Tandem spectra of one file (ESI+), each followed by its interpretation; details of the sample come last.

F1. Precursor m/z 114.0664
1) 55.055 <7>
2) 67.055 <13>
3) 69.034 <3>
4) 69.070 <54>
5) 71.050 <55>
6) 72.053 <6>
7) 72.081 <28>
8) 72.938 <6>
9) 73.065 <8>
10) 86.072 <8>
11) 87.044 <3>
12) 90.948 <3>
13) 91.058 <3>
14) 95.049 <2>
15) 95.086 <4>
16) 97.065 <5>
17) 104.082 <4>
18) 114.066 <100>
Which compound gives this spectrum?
Best ion formula, uncertain: C4H8N3O+. This scan alone may not settle the call. It comes off at 1.2 min.

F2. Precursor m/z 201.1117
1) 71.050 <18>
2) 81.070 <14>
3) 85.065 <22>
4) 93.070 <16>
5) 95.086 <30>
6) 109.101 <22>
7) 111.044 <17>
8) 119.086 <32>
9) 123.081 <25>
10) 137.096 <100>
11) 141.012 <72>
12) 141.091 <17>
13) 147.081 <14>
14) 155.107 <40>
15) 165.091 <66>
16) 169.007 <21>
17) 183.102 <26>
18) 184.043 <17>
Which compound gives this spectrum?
Losses from the precursor: H2O to 183.102, 2 H2O to 165.091, CH2O2 to 155.107, CH2O2 + H2O to 137.096. Low-mass fragments fit 109.101 C8H13+, 95.086 C7H11+, 93.070 C7H9+, 81.070 C6H9+, 71.050 C4H7O+. It comes off at 1.1 min.

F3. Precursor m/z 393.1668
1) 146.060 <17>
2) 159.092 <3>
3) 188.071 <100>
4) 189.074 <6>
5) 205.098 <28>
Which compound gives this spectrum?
Formula candidates: C20H29N2O2S2+ 0.44. It comes off at 1.1 min.

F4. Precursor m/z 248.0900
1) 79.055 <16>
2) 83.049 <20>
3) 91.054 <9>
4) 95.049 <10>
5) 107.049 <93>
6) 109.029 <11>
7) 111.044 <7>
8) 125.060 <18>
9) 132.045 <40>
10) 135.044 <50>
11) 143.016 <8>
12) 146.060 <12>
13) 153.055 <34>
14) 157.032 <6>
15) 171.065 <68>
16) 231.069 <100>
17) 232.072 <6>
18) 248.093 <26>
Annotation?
Ion C13H14NO4+, likely [M+H]+ of C13H13NO4; structure open. It comes off at 1.2 min.
Peak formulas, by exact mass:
248.093: C13H14NO4+ precursor
171.065: C8H11O4+ (C5H3N lost)
153.055: C8H9O3+ (C5H5NO lost)
146.060: C9H8NO+ (C4H6O3 lost)
135.044: C8H7O2+ (C5H7NO2 lost)
132.045: C8H6NO+ (C5H8O3 lost)
125.060: C7H9O2+ (C6H5NO2 lost)
111.044: C6H7O2+ (C7H7NO2 lost)
109.029: C6H5O2+ (C7H9NO2 lost)
107.049: C7H7O+ (C6H7NO3 lost)
95.049: C6H7O+ (C7H7NO3 lost)
91.054: C7H7+ (C6H7NO4 lost)
83.049: C5H7O+ (C8H7NO3 lost)
79.055: C6H7+ (C7H7NO4 lost)

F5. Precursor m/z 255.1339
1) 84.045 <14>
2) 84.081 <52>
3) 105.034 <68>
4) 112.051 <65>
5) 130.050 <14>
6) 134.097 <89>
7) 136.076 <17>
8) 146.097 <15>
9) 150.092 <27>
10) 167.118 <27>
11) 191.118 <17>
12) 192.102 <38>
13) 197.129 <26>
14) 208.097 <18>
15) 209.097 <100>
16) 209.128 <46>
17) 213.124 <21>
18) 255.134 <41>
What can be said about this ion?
Ion C12H19N2O4+, likely [M+H]+ of C12H18N2O4; structure open. It comes off at 1.2 min.
Peak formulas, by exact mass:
255.134: C12H19N2O4+ precursor
213.124: C10H17N2O3+ (C2H2O lost)
209.128: C11H17N2O2+ (CH2O2 lost)
208.097: C11H14NO3+ (CH5NO lost)
197.129: C10H17N2O2+ (C2H2O2 lost)
192.102: C11H14NO2+ (CH5NO2 lost)
191.118: C11H15N2O+ (CH2O2 + H2O lost)
167.118: C9H15N2O+ (C3H4O3 lost)
150.092: C9H12NO+ (C3H7NO3 lost)
146.097: C10H12N+ (C2H7NO4 lost)
136.076: C8H10NO+ (C4H9NO3 lost)
134.097: C9H12N+ (C3H7NO4 lost)
130.050: C5H8NO3+ (C7H11NO lost)
105.034: C7H5O+ (C5H14N2O3 lost)
84.081: C5H10N+ (C7H9NO4 lost)
84.045: C4H6NO+ (C8H13NO3 lost)
Structure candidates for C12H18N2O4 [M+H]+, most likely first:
pyrraline, NC(CCCCn1c(C=O)ccc1CO)C(=O)O: 0.24
not listed: 0.76

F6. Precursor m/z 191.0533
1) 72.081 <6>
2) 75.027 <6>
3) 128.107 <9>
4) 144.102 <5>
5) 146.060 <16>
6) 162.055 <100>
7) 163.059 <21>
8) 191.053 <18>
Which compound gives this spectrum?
[M+H]+ of C10H7NO3, probably Kynurenic acid, O=C(O)c1cc(=O)c2ccccc2[nH]1. The selected precursor is its M+1 isotope peak. It comes off at 1.2 min.

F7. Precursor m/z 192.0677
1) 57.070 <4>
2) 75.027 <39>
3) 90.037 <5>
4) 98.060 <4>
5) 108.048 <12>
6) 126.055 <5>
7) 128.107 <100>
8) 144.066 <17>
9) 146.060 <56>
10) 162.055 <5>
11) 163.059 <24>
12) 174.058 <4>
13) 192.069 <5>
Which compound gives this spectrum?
Ion C10H10NO3+, likely [M+H]+ of C10H9NO3; structure open. Some main peaks are unassigned, so the spectrum may be mixed. It comes off at 1.2 min.

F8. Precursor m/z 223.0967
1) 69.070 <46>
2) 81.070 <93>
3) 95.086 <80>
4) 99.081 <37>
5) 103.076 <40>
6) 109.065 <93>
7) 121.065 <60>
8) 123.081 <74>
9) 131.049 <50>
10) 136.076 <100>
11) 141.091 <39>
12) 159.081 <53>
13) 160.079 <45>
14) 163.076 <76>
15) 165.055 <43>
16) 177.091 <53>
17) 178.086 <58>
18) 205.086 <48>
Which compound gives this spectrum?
Losses from the precursor: H2O to 205.086, CH2O2 to 177.091, C2H4O2 to 163.076, CH2O2 + H2O to 159.081. Low-mass fragments fit 109.065 C7H9O+, 95.086 C7H11+, 81.070 C6H9+, 69.070 C5H9+. It comes off at 1.2 min.

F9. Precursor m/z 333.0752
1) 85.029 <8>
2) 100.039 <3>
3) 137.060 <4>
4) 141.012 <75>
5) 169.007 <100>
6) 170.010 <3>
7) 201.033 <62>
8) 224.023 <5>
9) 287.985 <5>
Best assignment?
[M+H]+ of C12H16N2O7S, probably COC(=O)Cc1cn(C2OC(CO)C(O)C2O)c(=S)[nH]c1=O. It comes off at 1.1 min.
Peak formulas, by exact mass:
224.023: C6H10NO6S+ (C6H7NO lost)
201.033: C7H9N2O3S+ (C5H8O4 lost)
169.007: C6H5N2O2S+ (C6H12O5 lost)
141.012: C5H5N2OS+ (C7H12O6 lost)
85.029: C4H5O2+
Structure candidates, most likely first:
COC(=O)Cc1cn(C2OC(CO)C(O)C2O)c(=S)[nH]c1=O as [M+H]+: 0.74
COC(=O)CSc1[nH]c(=O)cc[n+]1C1OC(CO)C(O)C1O as [M+H]+: 0.04
not listed: 0.22

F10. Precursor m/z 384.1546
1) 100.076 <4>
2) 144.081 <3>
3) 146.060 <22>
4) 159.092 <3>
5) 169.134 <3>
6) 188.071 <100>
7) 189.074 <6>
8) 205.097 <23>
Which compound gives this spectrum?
Best ion formula, uncertain: C20H22N3O5+. It comes off at 1.3 min.
Peak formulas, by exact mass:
205.097: C11H13N2O2+ (C9H9NO3 lost)
188.071: C11H10NO2+ (C9H12N2O3 lost)
146.060: C9H8NO+

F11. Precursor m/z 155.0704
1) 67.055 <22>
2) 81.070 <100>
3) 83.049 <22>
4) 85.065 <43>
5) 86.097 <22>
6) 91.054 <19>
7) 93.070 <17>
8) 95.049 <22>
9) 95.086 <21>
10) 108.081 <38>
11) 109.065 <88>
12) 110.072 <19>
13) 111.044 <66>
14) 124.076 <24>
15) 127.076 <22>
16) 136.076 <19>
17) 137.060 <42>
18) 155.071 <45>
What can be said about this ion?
Losses from the precursor: H2O to 137.060, CO to 127.076, CH2O2 to 109.065, C2H2O3 to 81.070. Low-mass fragments fit 95.086 C7H11+, 93.070 C7H9+, 91.054 C7H7+, 85.065 C5H9O+, 83.049 C5H7O+, 81.070 C6H9+, 67.055 C5H7+. Possible markers: 91.054 (benzyl or tropylium). It comes off at 1.2 min.

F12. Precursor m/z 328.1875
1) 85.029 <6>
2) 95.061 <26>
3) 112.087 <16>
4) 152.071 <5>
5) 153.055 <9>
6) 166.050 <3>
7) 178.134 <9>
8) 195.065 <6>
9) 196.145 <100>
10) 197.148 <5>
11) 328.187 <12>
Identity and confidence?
Ion C15H26N3O5+, likely [M+H]+ of C15H25N3O5; structure open. This scan alone may not settle the call. It comes off at 1.2 min.
Peak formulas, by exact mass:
328.187: C15H26N3O5+ precursor
196.145: C10H18N3O+ (C5H8O4 lost)
195.065: C10H11O4+ (C5H15N3O lost)
178.134: C10H16N3+ (C5H10O5 lost)
153.055: C8H9O3+ (C7H17N3O2 lost)
152.071: C8H10NO2+ (C7H16N2O3 lost)
112.087: C5H10N3+
95.061: C5H7N2+
85.029: C4H5O2+

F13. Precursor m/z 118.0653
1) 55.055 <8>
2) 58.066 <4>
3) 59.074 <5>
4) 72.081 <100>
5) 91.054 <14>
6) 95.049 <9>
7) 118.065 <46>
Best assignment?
Best ion formula, uncertain: C8H8N+. It comes off at 1.1 min.

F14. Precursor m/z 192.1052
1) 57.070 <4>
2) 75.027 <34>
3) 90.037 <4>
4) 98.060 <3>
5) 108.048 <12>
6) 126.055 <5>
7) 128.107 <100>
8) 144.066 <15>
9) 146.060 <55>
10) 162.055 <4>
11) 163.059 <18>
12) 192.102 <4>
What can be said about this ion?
Ion C8H18NO2S+, likely [M+H]+ of C8H17NO2S; structure open. It comes off at 1.1 min.
Peak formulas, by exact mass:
128.107: C7H14NO+ (CH4OS lost)
108.048: C3H10NOS+ (C5H8O lost)
90.037: C3H8NS+ (C5H10O2 lost)
75.027: C3H7S+ (C5H11NO2 lost)
57.070: C4H9+ (C4H9NO2S lost)

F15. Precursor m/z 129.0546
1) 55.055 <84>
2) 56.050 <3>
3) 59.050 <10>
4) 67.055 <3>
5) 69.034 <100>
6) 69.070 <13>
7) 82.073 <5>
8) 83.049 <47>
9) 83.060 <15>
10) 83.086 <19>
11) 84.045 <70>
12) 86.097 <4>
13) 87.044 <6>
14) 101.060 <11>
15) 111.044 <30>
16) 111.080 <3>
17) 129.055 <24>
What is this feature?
Ion C6H9O3+, likely [M+H]+ of C6H8O3; structure open. It comes off at 1.2 min.
Peak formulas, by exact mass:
129.055: C6H9O3+ precursor
111.044: C6H7O2+ (H2O lost)
101.060: C5H9O2+ (CO lost)
87.044: C4H7O2+ (C2H2O lost)
83.049: C5H7O+ (CH2O2 lost)
69.034: C4H5O+ (C2H4O2 lost)
59.050: C3H7O+ (C3H2O2 lost)
55.055: C4H7+ (C2H2O3 lost)

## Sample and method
Source: Homo sapiens
Mass spectrometer: Q Exactive
Clinical group: healthy
Material: urine
Method: C18 positive ESI, Q Exactive
Extract: methanol
Study: Amerindians UrbanizationGradient
MassIVE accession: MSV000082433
